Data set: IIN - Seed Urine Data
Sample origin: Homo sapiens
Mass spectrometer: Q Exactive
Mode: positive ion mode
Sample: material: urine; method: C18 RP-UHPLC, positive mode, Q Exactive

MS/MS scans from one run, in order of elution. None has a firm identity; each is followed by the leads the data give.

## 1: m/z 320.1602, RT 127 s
> 61.0402/0.01
> 70.0654/1.00 C4H8N+
> 72.0810/0.01
> 85.0285/0.03
> 86.0966/0.08 C5H12N+
> 99.0553/0.01
> 110.0711/0.03
> 120.0808/0.21 C8H10N+
> 121.0648/0.01
> 122.0270/0.03
> 127.0502/0.05 C5H7N2O2+
> 130.0498/0.01
> 135.0799/0.01
> 161.0960/0.01
> 163.0755/0.03
> 181.0856/0.02
> 217.1337/0.26 C13H17N2O+
> 218.1373/0.01
> 223.1077/0.10 C11H15N2O3+ (C5H7NO lost)
> 245.1284/0.08 C14H17N2O2+ (C2H5NO2 lost)
> 274.1184/0.04 C14H16N3O3+ (C2H6O lost)
> 320.1584/0.05 C16H22N3O4+ (precursor)
Result: [M+H]+ of C16H21N3O4; probably Pro-Phe-Gly, O=C(O)CNC(=O)C(Cc1ccccc1)NC(=O)C1CCCN1 or a near isomer. Class: Polypeptides.
Chance of each structure for C16H21N3O4 [M+H]+: 0.78 Pro-Phe-Gly, O=C(O)CNC(=O)C(Cc1ccccc1)NC(=O)C1CCCN1; 0.22 not listed

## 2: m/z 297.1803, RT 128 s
> 60.0812/0.13 C3H10N+
> 61.0400/0.21
> 62.0605/0.02
> 84.0809/0.02
> 85.0284/0.27 C4H5O2+
> 87.0441/0.02
> 103.0390/0.01
> 108.0806/0.02
> 114.0661/0.03
> 120.0811/0.02
> 130.0863/0.02
> 136.0757/1.00 C8H10NO+
> 137.0795/0.04
> 144.1018/0.04
> 150.0914/0.01
> 154.0858/0.05 C8H12NO2+
> 174.0909/0.02
> 175.0870/0.02
> 238.1073/0.09 C12H16NO4+ (C3H9N lost)
> 280.1649/0.03
> 297.1801/0.55 C15H25N2O4+ (precursor)
Result: Ion formula probably C15H25N2O4+. Another ion of the same compound would help confirm this.

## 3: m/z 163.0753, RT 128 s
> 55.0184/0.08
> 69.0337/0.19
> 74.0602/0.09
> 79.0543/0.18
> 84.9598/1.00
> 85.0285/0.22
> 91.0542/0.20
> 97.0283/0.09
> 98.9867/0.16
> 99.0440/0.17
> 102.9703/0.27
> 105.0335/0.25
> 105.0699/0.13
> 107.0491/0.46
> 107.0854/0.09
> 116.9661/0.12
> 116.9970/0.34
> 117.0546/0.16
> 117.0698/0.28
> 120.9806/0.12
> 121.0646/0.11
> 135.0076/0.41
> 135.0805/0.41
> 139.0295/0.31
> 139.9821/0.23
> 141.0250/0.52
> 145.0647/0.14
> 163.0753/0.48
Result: Composition C10H11O2+; not identified further.

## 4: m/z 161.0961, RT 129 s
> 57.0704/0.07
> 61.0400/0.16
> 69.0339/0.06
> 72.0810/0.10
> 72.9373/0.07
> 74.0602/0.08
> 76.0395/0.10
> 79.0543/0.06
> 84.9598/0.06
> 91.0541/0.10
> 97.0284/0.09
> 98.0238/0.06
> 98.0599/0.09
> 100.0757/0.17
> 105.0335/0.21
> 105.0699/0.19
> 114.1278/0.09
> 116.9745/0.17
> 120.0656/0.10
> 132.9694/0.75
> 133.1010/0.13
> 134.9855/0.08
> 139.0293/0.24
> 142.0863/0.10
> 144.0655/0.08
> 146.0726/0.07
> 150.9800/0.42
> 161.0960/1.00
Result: Ion formula probably C11H13O+. Much of the strong signal is not assigned to this ion.

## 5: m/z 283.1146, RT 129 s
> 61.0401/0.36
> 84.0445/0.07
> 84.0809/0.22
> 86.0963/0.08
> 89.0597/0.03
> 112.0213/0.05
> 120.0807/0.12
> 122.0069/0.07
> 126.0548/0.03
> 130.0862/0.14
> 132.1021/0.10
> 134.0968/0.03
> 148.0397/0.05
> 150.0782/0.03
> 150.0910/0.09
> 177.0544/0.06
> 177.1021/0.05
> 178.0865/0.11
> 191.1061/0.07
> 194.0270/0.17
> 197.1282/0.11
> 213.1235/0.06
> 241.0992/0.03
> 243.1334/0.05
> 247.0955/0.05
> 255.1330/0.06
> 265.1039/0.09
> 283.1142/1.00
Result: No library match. No formula scored well. Losses from the precursor: H2O to 265.1039. Small ions: 126.0548 C6H8NO2+, 120.0807 C8H10N+, 89.0597 C4H9O2+, 86.0963 C5H12N+, 84.0445 C4H6NO+. Possible markers: 120.0807 (phenylalanine immonium), 86.0963 (leucine or isoleucine immonium), 84.0445 (glutamate or glutamine fragment).

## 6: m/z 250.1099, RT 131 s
> 61.0401/0.11
> 69.0702/0.29 C5H9+
> 79.0544/0.10 C6H7+
> 83.0492/0.10 C5H7O+
> 84.0445/0.25 C4H6NO+
> 88.0393/1.00 C3H6NO2+
> 91.0544/0.10 C7H7+
> 93.0700/0.12 C7H9+
> 101.0597/0.13 C5H9O2+
> 105.0698/0.10 C8H9+
> 107.0492/0.11 C7H7O+
> 107.0854/0.28 C8H11+
> 111.0440/0.20 C6H7O2+
> 122.0269/0.30 C3H8NO2S+
> 129.0547/0.16 C6H9O3+
> 130.0498/0.98 C5H8NO3+
> 139.0027/0.15
> 145.0681/0.21 C7H13OS+
> 149.0962/0.27 C10H13O+
> 151.0753/0.10 C9H11O2+ (CH9NO2S lost)
> 157.0132/0.11
> 157.0497/0.24 C7H9O4+ (C3H11NS lost)
> 164.0378/0.15 C5H10NO3S+ (C5H10O lost)
> 167.1064/0.20 C10H15O2+ (H5NO2S lost)
> 190.0867/0.18
> 208.0968/0.11
> 231.1047/0.12
> 250.1105/0.10 C10H20NO4S+ (precursor)
Result: C10H20NO4S+; most likely C10H19NO4S as [M+H]+. No structure assigned. Class: Carboxylic acids and derivatives.

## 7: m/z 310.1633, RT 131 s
> 60.0813/0.04 C3H10N+
> 61.0401/0.18
> 84.0444/0.13 C4H6NO+
> 85.0285/1.00 C4H5O2+
> 88.0393/0.05 C3H6NO2+
> 99.0440/0.14 C5H7O2+
> 114.0661/0.30
> 119.0857/0.06 C9H11+
> 120.0808/0.06 C8H10N+
> 121.0646/0.06 C8H9O+
> 129.0544/0.05 C6H9O3+
> 129.0654/0.04
> 130.0499/0.47 C5H8NO3+
> 135.0802/0.07 C9H11O+
> 136.0756/0.19 C8H10NO+
> 137.0962/0.06 C9H13O+
> 147.0644/0.05 C6H11O4+
> 149.0600/0.16 C9H9O2+
> 162.0555/0.15 C9H8NO2+
> 165.0903/0.04 C10H13O2+
> 178.0320/0.22
> 190.0499/0.05
> 199.0279/0.07
> 201.1116/0.12 C10H17O4+
> 230.1283/0.16
> 247.1014/0.05
> 265.1145/0.13
> 310.1645/0.43 C16H24NO5+ (precursor)
Result: Ion formula probably C16H24NO5+. This scan alone may not settle the call.

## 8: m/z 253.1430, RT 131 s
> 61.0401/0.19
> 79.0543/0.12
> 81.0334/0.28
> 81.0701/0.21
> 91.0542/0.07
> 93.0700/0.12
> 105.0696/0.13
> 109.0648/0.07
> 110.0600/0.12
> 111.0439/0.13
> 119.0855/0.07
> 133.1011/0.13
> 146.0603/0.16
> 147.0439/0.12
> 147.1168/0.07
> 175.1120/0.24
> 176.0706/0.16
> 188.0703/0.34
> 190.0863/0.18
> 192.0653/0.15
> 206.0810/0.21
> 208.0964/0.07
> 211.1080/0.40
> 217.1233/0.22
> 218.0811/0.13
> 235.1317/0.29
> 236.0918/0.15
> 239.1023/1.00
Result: Ion formula probably C14H21O4+. Much of the strong signal is not assigned to this ion.

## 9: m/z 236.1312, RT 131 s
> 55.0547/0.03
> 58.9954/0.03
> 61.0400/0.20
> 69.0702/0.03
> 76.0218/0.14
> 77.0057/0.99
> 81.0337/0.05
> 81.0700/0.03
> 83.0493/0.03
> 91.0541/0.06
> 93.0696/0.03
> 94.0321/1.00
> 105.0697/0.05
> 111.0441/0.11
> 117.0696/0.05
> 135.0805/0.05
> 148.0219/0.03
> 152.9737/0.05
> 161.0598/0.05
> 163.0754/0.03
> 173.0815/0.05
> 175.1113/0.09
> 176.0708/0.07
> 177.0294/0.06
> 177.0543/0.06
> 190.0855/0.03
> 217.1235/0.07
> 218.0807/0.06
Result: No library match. Formula candidates: C10H22NO3S+ 0.84. Top candidate: [M+H]+ of C10H21NO3S. If C10H22NO3S+: assigned ions: 135.0805 C9H11O+, 117.0696 C9H9+, 111.0441 C6H7O2+, 105.0697 C8H9+, 94.0321 C2H8NOS+, 91.0541 C7H7+, 81.0337 C5H5O+, 77.0057 C2H5OS+, 76.0218 C2H6NS+.

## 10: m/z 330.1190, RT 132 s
> 60.0812/0.10
> 84.0808/0.21
> 85.0284/0.71 C4H5O2+
> 86.0319/0.05
> 86.0965/0.19
> 91.0541/0.62 C7H7+
> 103.0388/0.05 C4H7O3+
> 110.0598/0.12
> 111.0632/0.07
> 113.0233/0.16 C5H5O3+
> 114.0663/0.17
> 131.0335/0.13 C5H7O4+
> 137.0596/0.32 C8H9O2+
> 141.0181/0.61 C6H5O4+
> 148.0040/0.16
> 152.0705/0.91 C8H10NO2+
> 153.0741/1.00
> 154.0757/0.13
> 154.0867/0.18 C8H12NO2+
> 159.0286/0.15 C6H7O5+
> 166.0863/0.11 C9H12NO2+
> 167.0896/0.08
> 168.1022/0.36 C9H14NO2+
> 194.0661/0.07 C6H12NO6+
> 225.1068/0.11
> 228.0543/0.07
> 229.0376/0.11 C12H7NO4+•
> 246.0647/0.08
Result: Ion formula probably C14H20NO8+.

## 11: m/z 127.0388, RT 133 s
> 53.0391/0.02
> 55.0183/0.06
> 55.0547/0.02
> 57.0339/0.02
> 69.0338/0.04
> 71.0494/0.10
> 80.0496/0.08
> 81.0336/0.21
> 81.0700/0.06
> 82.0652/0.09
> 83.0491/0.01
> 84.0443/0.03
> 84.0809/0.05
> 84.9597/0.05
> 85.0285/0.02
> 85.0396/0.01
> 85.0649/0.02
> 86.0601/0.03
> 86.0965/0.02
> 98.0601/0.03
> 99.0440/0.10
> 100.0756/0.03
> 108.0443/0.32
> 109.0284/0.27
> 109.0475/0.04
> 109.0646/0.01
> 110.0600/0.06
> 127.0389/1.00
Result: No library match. No formula scored well. Losses from the precursor: H2O to 109.0284, CO to 99.0440, CH2O2 to 81.0336. Small ions: 109.0284 C6H5O2+, 99.0440 C5H7O2+, 85.0285 C4H5O2+, 81.0336 C5H5O+, 71.0494 C4H7O+, 69.0338 C4H5O+, 57.0339 C3H5O+, 55.0547 C4H7+, 55.0183 C3H3O+, 53.0391 C4H5+.

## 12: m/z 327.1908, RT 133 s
> 60.0812/0.07 C3H10N+
> 73.0286/0.02
> 84.0808/0.78 C5H10N+
> 85.0285/0.22 C4H5O2+
> 85.0841/0.02
> 103.0390/0.01
> 110.0599/0.06 C6H8NO+
> 113.0231/0.02
> 116.0705/0.02
> 131.0337/0.01
> 134.0598/0.01
> 138.0914/0.06 C8H12NO+
> 141.0181/0.03
> 144.1018/0.05 C7H14NO2+
> 148.0754/0.01
> 152.0706/0.61 C8H10NO2+
> 155.1180/0.02
> 159.0295/0.01
> 162.1124/0.09 C7H16NO3+
> 166.0862/0.96 C9H12NO2+
> 167.0896/0.04
> 183.1127/0.02
> 184.0967/0.16 C9H14NO3+
> 244.1176/0.01
> 268.1175/0.11 C13H18NO5+ (C3H9N lost)
> 327.1910/1.00 C16H27N2O5+ (precursor)
Result: Ion formula probably C16H27N2O5+. Another ion of the same compound would help confirm this.

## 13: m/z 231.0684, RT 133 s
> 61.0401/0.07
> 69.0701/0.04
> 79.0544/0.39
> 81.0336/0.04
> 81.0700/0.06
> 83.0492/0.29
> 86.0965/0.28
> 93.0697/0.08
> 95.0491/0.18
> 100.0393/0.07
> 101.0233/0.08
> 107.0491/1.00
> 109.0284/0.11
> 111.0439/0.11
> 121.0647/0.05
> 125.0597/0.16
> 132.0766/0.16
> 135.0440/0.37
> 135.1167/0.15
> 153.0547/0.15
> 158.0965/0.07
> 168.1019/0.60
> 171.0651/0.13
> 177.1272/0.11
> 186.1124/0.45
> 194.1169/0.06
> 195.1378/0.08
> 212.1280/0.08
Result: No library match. No formula scored well. Small ions: 153.0547 C8H9O3+, 135.1167 C10H15+, 125.0597 C7H9O2+, 111.0439 C6H7O2+, 109.0284 C6H5O2+, 107.0491 C7H7O+, 101.0233 C4H5O3+, 95.0491 C6H7O+, 93.0697 C7H9+, 83.0492 C5H7O+, 81.0700 C6H9+, 79.0544 C6H7+.

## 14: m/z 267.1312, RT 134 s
> 85.0284/0.02 C4H5O2+
> 107.0489/0.01 C7H7O+
> 123.0528/0.03 C4H8N2NaO+
> 124.0368/0.01 C4H7NNaO2+
> 130.0499/0.01 C5H8NO3+
> 135.0443/0.01
> 146.0598/0.01 C9H8NO+
> 146.0963/0.01 C10H12N+
> 148.1120/0.04 C10H14N+
> 151.0478/0.12 C5H8N2NaO2+
> 151.0736/0.01
> 152.0318/0.14 C5H7NNaO3+
> 153.0157/0.01
> 163.1231/0.01 C10H15N2+
> 169.0583/0.18 C5H10N2NaO3+ (C6H10O lost)
> 178.0320/0.05
> 191.1182/0.01
> 192.1020/0.01 C11H14NO2+ (H6NNaO2 lost)
> 203.1066/0.01
> 222.1096/0.01 C10H17NNaO3+ (CH3NO lost)
> 231.0685/0.01
> 249.1220/0.01 C11H18N2NaO3+ (H2O lost)
> 250.1046/0.14 C11H17NNaO4+ (NH3 lost)
> 251.1081/0.01
> 267.1311/1.00 C11H20N2NaO4+ (precursor)
Result: [M+Na]+ of C11H20N2O4; probably hexanoylglutamine, CCCCCC(=O)NC(CCC(N)=O)C(=O)O or a near isomer.
Chance of each structure for C11H20N2O4 [M+Na]+: 0.35 hexanoylglutamine, CCCCCC(=O)NC(CCC(N)=O)C(=O)O; 0.07 isocaproylglutamine, CC(C)CCC(=O)NC(CCC(N)=O)C(=O)O; 0.58 not listed

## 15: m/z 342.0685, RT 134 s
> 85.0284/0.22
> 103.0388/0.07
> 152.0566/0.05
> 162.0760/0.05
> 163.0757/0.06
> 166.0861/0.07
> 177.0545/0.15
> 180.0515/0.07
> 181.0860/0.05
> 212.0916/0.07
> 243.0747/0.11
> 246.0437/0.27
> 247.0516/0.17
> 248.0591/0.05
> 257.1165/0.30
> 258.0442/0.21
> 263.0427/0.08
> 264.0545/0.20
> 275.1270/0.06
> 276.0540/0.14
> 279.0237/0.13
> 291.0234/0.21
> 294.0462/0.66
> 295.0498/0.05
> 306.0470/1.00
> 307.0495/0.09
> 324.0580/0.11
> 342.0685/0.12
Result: Likely calcium adduct ion: CaC13H20NO5S+.
